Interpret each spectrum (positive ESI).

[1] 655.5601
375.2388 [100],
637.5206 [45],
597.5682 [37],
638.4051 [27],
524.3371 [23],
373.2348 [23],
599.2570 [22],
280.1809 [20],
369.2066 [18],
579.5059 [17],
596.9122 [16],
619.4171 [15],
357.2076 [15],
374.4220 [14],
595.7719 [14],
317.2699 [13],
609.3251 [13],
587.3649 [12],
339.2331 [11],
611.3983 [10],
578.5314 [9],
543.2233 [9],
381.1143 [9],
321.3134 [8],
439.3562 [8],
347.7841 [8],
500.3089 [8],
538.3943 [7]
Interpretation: Ion formula probably C38H75N2O6+. A better scan would help confirm this. Much of the strong signal is not assigned to this ion. Elutes at 9.0 min.

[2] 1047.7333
524.3711 [100],
184.0733 [77] "C5H15NO4P+",
104.1068 [46] "C5H14NO+",
506.3603 [16],
258.1101 [3],
341.3047 [2],
124.9997 [2]
Interpretation: The ion is C52H109N2O14P2+. Elutes at 9.1 min.

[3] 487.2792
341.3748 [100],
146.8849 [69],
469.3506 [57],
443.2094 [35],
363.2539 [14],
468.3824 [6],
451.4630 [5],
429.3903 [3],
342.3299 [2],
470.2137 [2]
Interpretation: Ion formula probably C23H45NaO7P+. A better scan would help confirm this. Much of the strong signal is not assigned to this ion. Elutes at 9.1 min.

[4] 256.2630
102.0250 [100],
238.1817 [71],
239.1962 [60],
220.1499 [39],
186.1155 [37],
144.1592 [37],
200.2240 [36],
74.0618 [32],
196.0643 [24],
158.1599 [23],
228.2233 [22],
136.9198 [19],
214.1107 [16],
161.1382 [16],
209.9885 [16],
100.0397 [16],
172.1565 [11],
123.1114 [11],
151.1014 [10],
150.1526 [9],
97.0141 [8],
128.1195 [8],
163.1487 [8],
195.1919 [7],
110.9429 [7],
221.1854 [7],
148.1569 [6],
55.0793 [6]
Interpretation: Ion formula probably C16H34NO+. Much of the strong signal is not assigned to this ion. Elutes at 9.2 min.

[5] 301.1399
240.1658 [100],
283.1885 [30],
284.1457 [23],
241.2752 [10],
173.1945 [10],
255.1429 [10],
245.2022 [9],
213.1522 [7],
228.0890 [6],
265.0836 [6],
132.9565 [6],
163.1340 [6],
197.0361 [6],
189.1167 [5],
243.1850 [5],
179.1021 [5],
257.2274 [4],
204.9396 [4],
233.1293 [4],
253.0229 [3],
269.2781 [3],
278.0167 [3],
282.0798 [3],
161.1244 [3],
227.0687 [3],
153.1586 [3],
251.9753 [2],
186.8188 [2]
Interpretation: Ion formula probably C16H22NaO4+. A better scan would help confirm this. Much of the strong signal is not assigned to this ion. Elutes at 9.2 min.

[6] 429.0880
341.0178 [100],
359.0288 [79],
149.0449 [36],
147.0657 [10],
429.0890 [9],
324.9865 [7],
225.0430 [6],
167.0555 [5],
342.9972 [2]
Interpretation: Reads as siloxane background ion. Elutes at 9.3 min.

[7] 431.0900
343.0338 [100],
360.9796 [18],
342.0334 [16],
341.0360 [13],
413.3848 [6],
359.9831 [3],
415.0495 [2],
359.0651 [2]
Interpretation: Reads as inorganic or metal-containing ion. A better scan would help confirm this. Elutes at 9.4 min.

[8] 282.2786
282.2794 [100] "C18H36NO+ (precursor)",
247.2424 [32] "C18H31+ (loss of H2O + NH3)",
265.2528 [31] "C18H33O+ (loss of NH3)",
97.1010 [11] "C7H13+",
135.1170 [10] "C10H15+",
149.1326 [10] "C11H17+",
114.0913 [10] "C6H12NO+",
111.1168 [9] "C8H15+",
128.1071 [8] "C7H14NO+",
95.0853 [8] "C7H11+",
163.1483 [7],
121.1012 [6] "C9H13+",
109.1011 [6] "C8H13+",
142.1228 [6] "C8H16NO+",
100.0756 [5] "C5H10NO+",
123.1169 [5] "C9H15+",
156.1384 [5] "C9H18NO+",
125.0962 [5] "C8H13O+",
177.1640 [5],
139.1119 [4] "C9H15O+",
111.0805 [4] "C7H11O+",
184.1698 [4] "C11H22NO+ (loss of C7H14)",
191.1796 [4],
170.1540 [4] "C10H20NO+",
153.1276 [4] "C10H17O+",
198.1855 [4] "C12H24NO+ (loss of C6H12)",
226.2170 [3] "C14H28NO+ (loss of C4H8)",
212.2013 [3] "C13H26NO+ (loss of C5H10)"
Interpretation: Tentatively the lipid FA 18:1 amide (C18H35NO, [M+H]+). Elutes at 9.5 min.

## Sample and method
Organism: Homo sapiens
MS platform: LTQ Velos ETD
This injection: clinical group: undiagnosed disease network participant (proband or relative); material: blood plasma; method: LC-MS/MS lipidomics, positive mode
Project: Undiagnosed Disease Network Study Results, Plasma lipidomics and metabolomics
